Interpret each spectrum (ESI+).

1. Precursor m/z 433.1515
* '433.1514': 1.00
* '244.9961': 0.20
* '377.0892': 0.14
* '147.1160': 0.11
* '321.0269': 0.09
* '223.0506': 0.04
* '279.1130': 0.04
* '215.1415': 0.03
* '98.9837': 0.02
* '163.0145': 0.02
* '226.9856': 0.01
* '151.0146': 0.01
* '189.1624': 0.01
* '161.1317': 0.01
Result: Precursor loses C4H8 to 377.0892. By mass alone: 161.1317 C12H17+, 147.1160 C11H15+. Ranked ion formulas (unconfirmed): C19H31O7P2+ (score 0.19, explains 97%). Eluted at 174 s.

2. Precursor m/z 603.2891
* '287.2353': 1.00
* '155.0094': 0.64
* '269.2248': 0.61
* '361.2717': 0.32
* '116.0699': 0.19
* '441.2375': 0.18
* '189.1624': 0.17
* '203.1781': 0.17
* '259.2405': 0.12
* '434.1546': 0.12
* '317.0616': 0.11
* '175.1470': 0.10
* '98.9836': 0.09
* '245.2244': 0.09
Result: Best ion formula, uncertain: C29H48O11P+. Eluted at 174 s.
Peak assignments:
- 98.9836 H4O4P+
- 155.0094 C3H8O5P+
- 175.1470 C13H19+
- 189.1624 C14H21+
- 203.1781 C15H23+
- 245.2244 C18H29+
- 259.2405 C19H31+
- 269.2248 C20H29+
- 287.2353 C20H31O+
- 317.0616 C9H18O10P+
- 361.2717 C23H37O3+
- 441.2375 C23H38O6P+

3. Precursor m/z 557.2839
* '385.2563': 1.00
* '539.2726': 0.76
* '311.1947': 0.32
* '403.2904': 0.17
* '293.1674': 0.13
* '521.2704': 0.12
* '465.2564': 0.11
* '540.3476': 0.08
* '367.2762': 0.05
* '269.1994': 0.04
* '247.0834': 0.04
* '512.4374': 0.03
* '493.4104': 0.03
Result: Probably LPG 22:6, C28H45O9P, as [M+H]+. This scan alone may not settle the call. Eluted at 176 s.
Peak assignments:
- 385.2563 C21H37O6+
- 539.2726 C28H44O8P+

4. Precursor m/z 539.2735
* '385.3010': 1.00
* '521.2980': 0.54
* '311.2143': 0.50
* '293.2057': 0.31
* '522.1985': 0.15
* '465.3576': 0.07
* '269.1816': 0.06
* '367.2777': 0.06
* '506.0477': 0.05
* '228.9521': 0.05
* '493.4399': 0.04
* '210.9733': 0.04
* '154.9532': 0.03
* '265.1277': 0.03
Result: Best ion formula, uncertain: C28H44O8P+. Another ion of the same compound would help confirm this. Eluted at 179 s.

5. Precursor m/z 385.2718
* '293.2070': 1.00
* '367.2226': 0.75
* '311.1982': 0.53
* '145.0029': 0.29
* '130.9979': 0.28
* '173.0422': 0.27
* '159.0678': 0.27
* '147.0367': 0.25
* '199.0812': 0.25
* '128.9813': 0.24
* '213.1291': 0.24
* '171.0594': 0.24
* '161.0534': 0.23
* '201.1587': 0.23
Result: Ion formula C25H37O3+; adduct and structure open. This scan alone may not settle the call. Much of the strong signal is not assigned to this ion. Eluted at 180 s.

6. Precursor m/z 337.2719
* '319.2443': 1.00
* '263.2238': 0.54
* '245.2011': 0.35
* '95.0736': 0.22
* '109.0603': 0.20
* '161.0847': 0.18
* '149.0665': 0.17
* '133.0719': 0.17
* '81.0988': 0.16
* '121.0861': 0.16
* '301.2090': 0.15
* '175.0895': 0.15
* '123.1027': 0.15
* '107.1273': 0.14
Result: Ion formula C21H37O3+; adduct and structure open. This scan alone may not settle the call. Much of the strong signal is not assigned to this ion. Eluted at 180 s.

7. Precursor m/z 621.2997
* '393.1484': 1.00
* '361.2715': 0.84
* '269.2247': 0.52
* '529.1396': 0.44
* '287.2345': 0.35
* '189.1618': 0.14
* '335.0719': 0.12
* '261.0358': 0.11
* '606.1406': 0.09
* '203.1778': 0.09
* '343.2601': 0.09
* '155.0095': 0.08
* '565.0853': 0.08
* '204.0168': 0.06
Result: A weak lead: LPI 20:4, C29H49O12P, [M+H]+. Eluted at 180 s.
Peak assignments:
- 155.0095 C3H8O5P+
- 189.1618 C14H21+
- 203.1778 C15H23+
- 261.0358 C6H14O9P+
- 269.2247 C20H29+
- 287.2345 C20H31O+
- 335.0719 C9H20O11P+
- 343.2601 C23H35O2+
- 361.2715 C23H37O3+
- 393.1484 C13H30O11P+

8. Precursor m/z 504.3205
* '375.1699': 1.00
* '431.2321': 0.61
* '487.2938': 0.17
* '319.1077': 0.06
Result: Best ion formula, uncertain: C29H47NO4P+. Eluted at 184 s.
Ranked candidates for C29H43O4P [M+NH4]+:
- 0.29 CC(C)(C)c1cc2c(c(C(C)(C)C)c1)OP(=O)(O)Oc1c(cc(C(C)(C)C)cc1C(C)(C)C)C2
- 0.71 other
Peak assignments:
- 319.1077 C17H20O4P+
- 375.1699 C21H28O4P+
- 431.2321 C25H36O4P+
- 487.2938 C29H44O4P+

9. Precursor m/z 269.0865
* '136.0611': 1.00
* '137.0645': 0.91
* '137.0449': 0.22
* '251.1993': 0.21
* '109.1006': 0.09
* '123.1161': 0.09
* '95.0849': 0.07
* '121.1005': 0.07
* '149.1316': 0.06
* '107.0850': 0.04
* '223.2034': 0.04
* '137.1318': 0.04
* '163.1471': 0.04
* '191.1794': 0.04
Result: Precursor loses C5H8O4 to 137.0449. By mass alone: 137.0449 C5H5N4O+, 136.0611 C5H6N5+. Often a marker: 136.0611 (protonated adenine); isomers are possible. Eluted at 186 s.

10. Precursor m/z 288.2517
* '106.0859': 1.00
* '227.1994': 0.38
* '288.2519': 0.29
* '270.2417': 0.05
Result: [M+H]+ of C16H33NO3; probably Lauryl diethanolamide, CCCCCCCCCCCC(=O)N(CCO)CCO or a near isomer. Class: Fatty Acyls. Eluted at 191 s.
Ranked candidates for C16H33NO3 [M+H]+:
- 0.43 Lauryl diethanolamide, CCCCCCCCCCCC(=O)N(CCO)CCO
- 0.57 other
Peak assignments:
- 106.0859 C4H12NO2+
- 227.1994 C14H27O2+
- 270.2417 C16H32NO2+
- 288.2519 precursor

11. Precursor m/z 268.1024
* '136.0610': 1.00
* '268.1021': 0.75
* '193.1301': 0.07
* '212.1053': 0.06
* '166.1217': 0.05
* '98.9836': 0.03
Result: [M+H]+ of C10H13N5O4, probably Adenosine, Nc1ncnc2c1ncn2C1OC(CO)C(O)C1O. Class: Purine nucleosides. Eluted at 196 s.
Ranked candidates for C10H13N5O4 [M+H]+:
- 0.75 Adenosine, Nc1ncnc2c1ncn2C1OC(CO)C(O)C1O
- 0.25 other
Peak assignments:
- 136.0610 C5H6N5+ protonated adenine
- 268.1021 precursor

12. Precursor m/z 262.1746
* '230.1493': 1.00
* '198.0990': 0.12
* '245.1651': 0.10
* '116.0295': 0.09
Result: Likely formula C11H23N3O4 ([M+H]+, ion C11H24N3O4+). Class: Carboxylic acids and derivatives. This scan alone may not settle the call. Eluted at 199 s.
Ranked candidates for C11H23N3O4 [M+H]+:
- 0.17 COC(=O)NCCCCNCCCNC(=O)OC (in silico)
- 0.83 other
Peak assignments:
- 198.0990 C9H14N2O3+•
- 230.1493 C10H20N3O3+

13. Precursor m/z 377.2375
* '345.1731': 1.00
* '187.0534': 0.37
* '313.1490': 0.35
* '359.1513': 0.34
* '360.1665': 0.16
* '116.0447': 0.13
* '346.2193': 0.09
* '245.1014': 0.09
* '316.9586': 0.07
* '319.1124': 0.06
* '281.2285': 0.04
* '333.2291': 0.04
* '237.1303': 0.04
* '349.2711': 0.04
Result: Best ion formula, uncertain: C16H33N4O6+. This scan alone may not settle the call. Much of the strong signal is not assigned to this ion. Eluted at 200 s.

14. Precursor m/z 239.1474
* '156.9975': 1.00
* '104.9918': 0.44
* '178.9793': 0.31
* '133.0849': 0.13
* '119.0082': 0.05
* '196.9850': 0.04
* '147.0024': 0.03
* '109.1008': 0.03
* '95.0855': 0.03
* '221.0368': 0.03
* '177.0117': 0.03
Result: Ion formula C10H23O6+; adduct and structure open. This scan alone may not settle the call. Much of the strong signal is not assigned to this ion. Eluted at 202 s.

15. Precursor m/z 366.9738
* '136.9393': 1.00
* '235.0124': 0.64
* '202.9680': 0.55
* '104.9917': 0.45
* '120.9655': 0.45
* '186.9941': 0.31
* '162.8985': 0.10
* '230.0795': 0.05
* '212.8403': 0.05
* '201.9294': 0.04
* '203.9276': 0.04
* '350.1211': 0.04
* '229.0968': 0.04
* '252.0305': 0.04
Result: Reads as salt cluster ion (C6H12O10PNa4+). This scan alone may not settle the call. Eluted at 206 s.

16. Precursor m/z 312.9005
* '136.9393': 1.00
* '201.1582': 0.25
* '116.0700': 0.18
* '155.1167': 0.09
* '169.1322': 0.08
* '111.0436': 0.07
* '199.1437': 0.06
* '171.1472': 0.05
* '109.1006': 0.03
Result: Likely inorganic or metal-containing ion. This scan alone may not settle the call. Eluted at 216 s.

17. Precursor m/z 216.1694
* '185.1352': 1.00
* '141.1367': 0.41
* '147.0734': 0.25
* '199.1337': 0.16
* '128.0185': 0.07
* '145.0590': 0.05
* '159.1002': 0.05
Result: Ion formula C10H22N3O2+; adduct and structure open. This scan alone may not settle the call. Much of the strong signal is not assigned to this ion. Eluted at 220 s.

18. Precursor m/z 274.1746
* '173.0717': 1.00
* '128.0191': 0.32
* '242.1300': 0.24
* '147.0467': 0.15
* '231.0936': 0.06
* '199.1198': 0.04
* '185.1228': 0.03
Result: Best ion formula, uncertain: C12H24N3O4+. This scan alone may not settle the call. Much of the strong signal is not assigned to this ion. Eluted at 228 s.

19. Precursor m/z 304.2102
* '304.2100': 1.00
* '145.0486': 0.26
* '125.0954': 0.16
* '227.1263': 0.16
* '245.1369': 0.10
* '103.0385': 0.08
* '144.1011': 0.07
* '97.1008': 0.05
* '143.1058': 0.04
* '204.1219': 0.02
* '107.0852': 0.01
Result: A weak lead: CAR 8:0;O, C15H29NO5, [M+H]+. Eluted at 232 s.
Peak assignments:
- 97.1008 C7H13+
- 103.0385 C4H7O3+
- 125.0954 C8H13O+
- 143.1058 C8H15O2+
- 144.1011 C7H14NO2+
- 145.0486 C6H9O4+
- 204.1219 C9H18NO4+
- 227.1263 C12H19O4+
- 245.1369 C12H21O5+
- 304.2100 precursor

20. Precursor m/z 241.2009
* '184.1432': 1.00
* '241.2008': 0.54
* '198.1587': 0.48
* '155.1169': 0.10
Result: Best ion formula, uncertain: C12H25N4O+. Eluted at 233 s.
Peak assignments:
- 155.1169 C8H15N2O+
- 184.1432 C9H18N3O+
- 198.1587 C10H20N3O+
- 241.2008 precursor

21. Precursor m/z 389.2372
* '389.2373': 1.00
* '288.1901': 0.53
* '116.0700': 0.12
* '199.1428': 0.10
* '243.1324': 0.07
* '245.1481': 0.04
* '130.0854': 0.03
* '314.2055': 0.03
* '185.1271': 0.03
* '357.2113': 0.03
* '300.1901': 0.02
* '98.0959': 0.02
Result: By mass alone: 130.0854 C6H12NO2+, 116.0700 C5H10NO2+. Ranked ion formulas (unconfirmed): C17H33N4O6+ (score 0.37, explains 100%). Eluted at 245 s.

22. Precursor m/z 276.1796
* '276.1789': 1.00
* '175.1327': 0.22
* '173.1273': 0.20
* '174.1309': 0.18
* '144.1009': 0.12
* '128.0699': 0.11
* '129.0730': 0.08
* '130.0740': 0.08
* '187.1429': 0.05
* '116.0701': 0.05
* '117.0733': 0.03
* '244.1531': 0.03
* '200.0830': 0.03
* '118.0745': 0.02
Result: Precursor loses CH4O to 244.1531. By mass alone: 144.1009 C7H14NO2+, 128.0699 C6H10NO2+, 116.0701 C5H10NO2+. Eluted at 250 s.

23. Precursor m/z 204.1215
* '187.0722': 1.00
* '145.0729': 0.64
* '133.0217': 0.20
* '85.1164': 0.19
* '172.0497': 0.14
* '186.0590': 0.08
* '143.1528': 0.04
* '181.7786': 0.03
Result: Best ion formula, uncertain: C9H18NO4+. Much of the strong signal is not assigned to this ion. Eluted at 267 s.

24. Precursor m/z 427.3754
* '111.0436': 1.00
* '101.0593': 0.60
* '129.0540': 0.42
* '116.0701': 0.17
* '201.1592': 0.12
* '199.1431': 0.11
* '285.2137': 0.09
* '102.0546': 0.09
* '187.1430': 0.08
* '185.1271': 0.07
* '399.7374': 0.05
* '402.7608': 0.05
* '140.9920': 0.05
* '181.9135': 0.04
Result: By mass alone: 129.0540 C6H9O3+, 116.0701 C5H10NO2+, 111.0436 C6H7O2+, 102.0546 C4H8NO2+, 101.0593 C5H9O2+. Eluted at 267 s.

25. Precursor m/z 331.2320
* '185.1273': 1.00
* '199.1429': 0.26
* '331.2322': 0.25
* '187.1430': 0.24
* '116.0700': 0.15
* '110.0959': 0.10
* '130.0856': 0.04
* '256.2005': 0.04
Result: Ranked ion formulas (unconfirmed): C15H31N4O4+ (score 0.87, explains 96%). The first would be C15H30N4O4 as [M+H]+. If C15H31N4O4+: fragment formulas: 256.2005 C13H26N3O2+, 199.1429 C10H19N2O2+, 187.1430 C9H19N2O2+, 185.1273 C9H17N2O2+, 130.0856 C6H12NO2+, 116.0700 C5H10NO2+, 110.0959 C7H12N+. Eluted at 279 s.

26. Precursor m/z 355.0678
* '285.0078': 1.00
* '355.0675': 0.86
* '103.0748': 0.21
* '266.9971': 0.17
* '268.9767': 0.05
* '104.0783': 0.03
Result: Likely siloxane background ion. Eluted at 286 s.

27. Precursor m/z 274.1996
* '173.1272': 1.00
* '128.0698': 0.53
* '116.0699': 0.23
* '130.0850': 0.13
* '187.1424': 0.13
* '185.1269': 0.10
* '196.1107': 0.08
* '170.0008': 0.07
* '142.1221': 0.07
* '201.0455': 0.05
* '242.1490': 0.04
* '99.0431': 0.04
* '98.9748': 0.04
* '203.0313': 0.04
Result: By mass alone: 142.1221 C8H16NO+, 128.0698 C6H10NO2+, 116.0699 C5H10NO2+. Eluted at 290 s.

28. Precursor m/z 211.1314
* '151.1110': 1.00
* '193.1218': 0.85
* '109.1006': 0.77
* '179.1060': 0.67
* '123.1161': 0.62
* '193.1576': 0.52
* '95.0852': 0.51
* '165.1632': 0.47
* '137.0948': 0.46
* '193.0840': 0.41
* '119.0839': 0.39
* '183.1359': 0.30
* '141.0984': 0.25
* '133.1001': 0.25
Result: Precursor loses H2O to 193.1218, CO to 183.1359, CH4O to 179.1060, C2H4O2 to 151.1110. Ranked ion formulas (unconfirmed): C12H19O3+ (score 0.91, explains 56%). If C12H19O3+: fragment formulas: 193.1218 C12H17O2+, 179.1060 C11H15O2+, 151.1110 C10H15O+, 137.0948 C9H13O+, 133.1001 C10H13+, 123.1161 C9H15+, 119.0839 C9H11+, 109.1006 C8H13+, 95.0852 C7H11+. Eluted at 295 s.

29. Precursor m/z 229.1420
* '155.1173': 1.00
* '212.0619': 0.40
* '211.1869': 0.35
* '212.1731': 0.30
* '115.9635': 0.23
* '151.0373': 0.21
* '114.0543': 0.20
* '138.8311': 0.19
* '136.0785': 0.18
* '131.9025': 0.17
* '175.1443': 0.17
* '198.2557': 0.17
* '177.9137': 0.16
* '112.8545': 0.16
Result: Best ion formula, uncertain: C12H21O4+. Another ion of the same compound would help confirm this. Eluted at 303 s.

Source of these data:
Sample origin: Mus musculus
MS platform: LTQ Orbitrap Velos Pro
Material: lung
Method: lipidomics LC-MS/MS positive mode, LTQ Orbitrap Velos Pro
Time: 7 days
Study: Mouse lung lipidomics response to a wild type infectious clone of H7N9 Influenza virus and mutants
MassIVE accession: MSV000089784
